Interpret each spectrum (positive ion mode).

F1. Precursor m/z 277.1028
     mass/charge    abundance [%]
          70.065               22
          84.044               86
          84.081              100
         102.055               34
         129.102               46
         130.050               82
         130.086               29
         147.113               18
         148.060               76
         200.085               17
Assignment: [M+H]+ of C10H16N2O7; best candidate, uncertain: .gamma.-Glutamyl-L-glutamic Acid, NC(CCC(=O)NC(CCC(=O)O)C(=O)O)C(=O)O. (p = 0.63). tR 0.3 min.
Ranked candidates for C10H16N2O7 [M+H]+: .gamma.-Glutamyl-L-glutamic Acid, NC(CCC(=O)NC(CCC(=O)O)C(=O)O)C(=O)O 63%; Glu-glu, NC(CCC(=O)O)C(=O)NC(CCC(=O)O)C(=O)O 6%; other 31%
Annotated peaks: 148.060 = C5H10NO4+ (loss of C5H7NO3); 147.113 = C6H15N2O2+ (loss of C4H2O5); 130.086 = C6H12NO2+ (loss of C4H5NO5); 130.050 = C5H8NO3+ (loss of C5H9NO4); 129.102 = C6H13N2O+ (loss of C4H4O6); 102.055 = C4H8NO2+ (loss of C6H9NO5); 84.081 = C5H10N+ (loss of C5H7NO7); 84.044 = C4H6NO+ (loss of C6H11NO6); 70.065 = C4H8N+

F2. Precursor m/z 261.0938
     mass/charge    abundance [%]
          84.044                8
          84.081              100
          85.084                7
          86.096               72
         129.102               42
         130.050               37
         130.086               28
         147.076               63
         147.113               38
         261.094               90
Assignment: Ion formula probably C14H14NO4+. The selected precursor is its M+1 isotope peak. tR 0.3 min.

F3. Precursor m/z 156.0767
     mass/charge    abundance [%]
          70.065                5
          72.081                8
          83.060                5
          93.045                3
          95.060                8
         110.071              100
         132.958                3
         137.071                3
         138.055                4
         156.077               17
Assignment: Likely histidine, NC(Cc1c[nH]cn1)C(=O)O (C6H9N3O2, [M+H]+). Class: Carboxylic acids and derivatives. (p = 0.87). tR 0.3 min.
Ranked candidates for C6H9N3O2 [M+H]+: histidine, NC(Cc1c[nH]cn1)C(=O)O 87%; other 13%
Annotated peaks: 156.077 = precursor; 110.071 = C5H8N3+ histidine immonium; 95.060 = C5H7N2+ (loss of CH3NO2); 83.060 = C4H7N2+ (*Cc1c[nH]cn1); 72.081 = C4H10N+ (loss of C2N2O2); 70.065 = C4H8N+ (loss of C2H2N2O2)

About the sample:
Organism: Rattus norvegicus
Acquired on: Q Exactive
This injection: material: cecum; extract: 50% MeOH; method: C18 reverse phase, positive mode, Q Exactive; setting: site NY
Dataset: CMI - SEED - Cecum Metabolomics
Keywords: rat, cecum, SEED, CMI
Accession: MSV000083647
